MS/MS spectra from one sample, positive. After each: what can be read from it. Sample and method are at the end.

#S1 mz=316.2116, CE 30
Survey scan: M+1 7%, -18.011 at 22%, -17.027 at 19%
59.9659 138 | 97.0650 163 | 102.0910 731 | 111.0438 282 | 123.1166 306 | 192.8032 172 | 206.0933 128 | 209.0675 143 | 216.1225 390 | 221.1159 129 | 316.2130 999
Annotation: Assigned ions: 221.1159 C13H17O3+, 216.1225 C10H18NO4+, 123.1166 C9H15+, 111.0438 C6H7O2+, 102.0910 C5H12NO+, 97.0650 C6H9O+. [M+H]+ of C16H29NO5; best candidate, uncertain: COC(=O)CCC(=O)OCCN1C(C)(C)CC(O)CC1(C)C. (p = 0.65). RT 1.5 min.
Chance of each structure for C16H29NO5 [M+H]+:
COC(=O)CCC(=O)OCCN1C(C)(C)CC(O)CC1(C)C (0.65)
other (0.35)

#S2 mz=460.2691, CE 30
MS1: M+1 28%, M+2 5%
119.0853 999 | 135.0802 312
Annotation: Tentative composition C26H38NO6+. A better scan would help confirm this. (p = 0.71). RT 1.5 min.

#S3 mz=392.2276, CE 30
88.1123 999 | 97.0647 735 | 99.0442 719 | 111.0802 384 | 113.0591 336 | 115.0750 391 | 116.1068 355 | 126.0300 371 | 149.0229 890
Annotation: Assigned ions: 149.0229 C8H5O3+, 115.0750 C6H11O2+, 99.0442 C5H7O2+, 97.0647 C6H9O+. Tentative composition C18H34NO8+. (p = 0.69) The spectrum may be mixed. RT 1.5 min.

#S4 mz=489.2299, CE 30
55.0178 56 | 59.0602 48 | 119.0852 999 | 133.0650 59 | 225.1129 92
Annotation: Low-mass fragments fit 119.0852 C9H11+, 55.0178 C3H3O+. The spectrum may be mixed. RT 1.5 min.

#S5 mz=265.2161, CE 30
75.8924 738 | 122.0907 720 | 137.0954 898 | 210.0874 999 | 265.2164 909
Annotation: Tentative composition C17H29O2+. A better scan would help confirm this. The spectrum may be mixed. RT 1.5 min.

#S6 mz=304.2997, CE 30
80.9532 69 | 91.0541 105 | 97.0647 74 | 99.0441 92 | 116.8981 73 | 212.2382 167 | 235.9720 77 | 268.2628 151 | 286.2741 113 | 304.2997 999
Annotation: The ion is C21H38N+. A better scan would help confirm this. The spectrum may be mixed. RT 1.5 min.

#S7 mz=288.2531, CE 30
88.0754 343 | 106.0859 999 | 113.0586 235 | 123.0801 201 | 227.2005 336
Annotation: Likely Lauryl diethanolamide, CCCCCCCCCCCC(=O)N(CCO)CCO or a close isomer (C16H33NO3, [M+H]+). (p = 0.80) The spectrum may be mixed. RT 1.5 min.
Chance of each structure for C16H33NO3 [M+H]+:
Lauryl diethanolamide, CCCCCCCCCCCC(=O)N(CCO)CCO (0.49)
other (0.51)

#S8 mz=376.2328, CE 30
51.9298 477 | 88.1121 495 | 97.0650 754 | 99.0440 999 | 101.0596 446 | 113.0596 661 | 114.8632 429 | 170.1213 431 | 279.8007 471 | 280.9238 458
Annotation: Tentative composition C18H34NO7+. (p = 0.52) The spectrum may be mixed. RT 1.5 min.

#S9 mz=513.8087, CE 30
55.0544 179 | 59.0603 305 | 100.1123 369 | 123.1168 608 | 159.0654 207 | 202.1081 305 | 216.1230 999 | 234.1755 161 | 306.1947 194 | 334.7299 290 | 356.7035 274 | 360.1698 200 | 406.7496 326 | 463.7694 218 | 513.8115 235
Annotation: Low-mass fragments fit 123.1168 C9H15+, 100.1123 C6H14N+, 59.0603 C2H7N2+, 55.0544 C4H7+. The spectrum may be mixed. RT 1.5 min.

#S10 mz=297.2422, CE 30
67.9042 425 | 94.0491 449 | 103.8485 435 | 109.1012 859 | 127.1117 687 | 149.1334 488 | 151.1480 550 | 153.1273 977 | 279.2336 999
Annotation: Likely formula C18H32O3 ([M+H]+, ion C18H33O3+). (p = 0.74) The spectrum may be mixed. RT 1.5 min.

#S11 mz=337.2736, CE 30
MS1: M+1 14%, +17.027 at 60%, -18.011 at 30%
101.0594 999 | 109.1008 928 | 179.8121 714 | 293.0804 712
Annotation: Tentative composition C21H37O3+. (p = 0.88). RT 1.5 min.

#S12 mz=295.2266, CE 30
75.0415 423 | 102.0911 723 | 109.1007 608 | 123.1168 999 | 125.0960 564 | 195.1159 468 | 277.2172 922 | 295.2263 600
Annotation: Tentative composition C18H31O3+. The spectrum may be mixed. RT 1.5 min.

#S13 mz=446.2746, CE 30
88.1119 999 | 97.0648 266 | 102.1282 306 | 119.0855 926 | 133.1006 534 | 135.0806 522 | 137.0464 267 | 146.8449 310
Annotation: Likely formula C22H39NO8 ([M+H]+, ion C22H40NO8+). Likely class: Fatty Acyls. A better scan would help confirm this. (p = 0.84) The spectrum may be mixed. RT 1.5 min.

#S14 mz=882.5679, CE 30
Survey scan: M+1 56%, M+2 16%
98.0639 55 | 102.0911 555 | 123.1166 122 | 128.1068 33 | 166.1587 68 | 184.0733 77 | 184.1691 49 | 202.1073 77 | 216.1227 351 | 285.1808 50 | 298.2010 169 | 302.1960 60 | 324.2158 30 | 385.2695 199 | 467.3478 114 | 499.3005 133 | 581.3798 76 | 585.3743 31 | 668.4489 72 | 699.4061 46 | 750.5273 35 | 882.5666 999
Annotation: Low-mass fragments fit 166.1587 C11H20N+, 128.1068 C7H14NO+, 123.1166 C9H15+, 102.0911 C5H12NO+. RT 1.5 min.

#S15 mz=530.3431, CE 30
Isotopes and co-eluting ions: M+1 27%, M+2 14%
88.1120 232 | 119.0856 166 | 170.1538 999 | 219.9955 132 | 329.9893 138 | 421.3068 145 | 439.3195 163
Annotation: Low-mass fragments fit 170.1538 C10H20NO+, 119.0856 C9H11+, 88.1120 C5H14N+. RT 1.5 min.

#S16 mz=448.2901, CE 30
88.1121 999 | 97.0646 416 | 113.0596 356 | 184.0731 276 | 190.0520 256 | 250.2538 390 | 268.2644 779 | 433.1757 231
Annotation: Low-mass fragments fit 113.0596 C6H9O2+, 97.0646 C6H9O+, 88.1121 C5H14N+. The spectrum may be mixed. RT 1.5 min.

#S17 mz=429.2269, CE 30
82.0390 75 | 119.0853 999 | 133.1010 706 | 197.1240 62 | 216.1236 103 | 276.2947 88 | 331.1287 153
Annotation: Main product ions: 133.1010 C10H13+, 119.0853 C9H11+. Tentative composition C25H33O6+. (p = 0.66) The spectrum may be mixed. RT 1.5 min.

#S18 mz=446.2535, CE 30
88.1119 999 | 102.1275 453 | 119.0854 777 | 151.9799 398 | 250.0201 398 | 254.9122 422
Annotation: Tentative composition C25H36NO6+. Another ion of the same compound would help confirm this. (p = 0.87) The spectrum may be mixed. RT 1.5 min.

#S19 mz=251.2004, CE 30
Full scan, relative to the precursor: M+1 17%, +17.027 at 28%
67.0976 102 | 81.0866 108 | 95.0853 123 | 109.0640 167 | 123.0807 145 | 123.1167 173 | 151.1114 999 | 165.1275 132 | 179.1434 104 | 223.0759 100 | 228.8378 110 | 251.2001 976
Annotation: Assigned ions: 165.1275 C11H17O+, 151.1114 C10H15O+, 123.1167 C9H15+, 123.0807 C8H11O+, 109.0640 C7H9O+, 95.0853 C7H11+. Likely formula C16H26O2 ([M+H]+, ion C16H27O2+). (p = 0.82). RT 1.5 min.

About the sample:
Source: Caenorhabditis elegans
Instrument: Thermo Orbitrap ID-X Tribrid
Time: day 1 adult
Medium: NGM plates with OP50, 51 mM NaCl
Material: whole worms (day 1 adults)
Method: positive mode lipidomics, C18
Genotype: wild type
Run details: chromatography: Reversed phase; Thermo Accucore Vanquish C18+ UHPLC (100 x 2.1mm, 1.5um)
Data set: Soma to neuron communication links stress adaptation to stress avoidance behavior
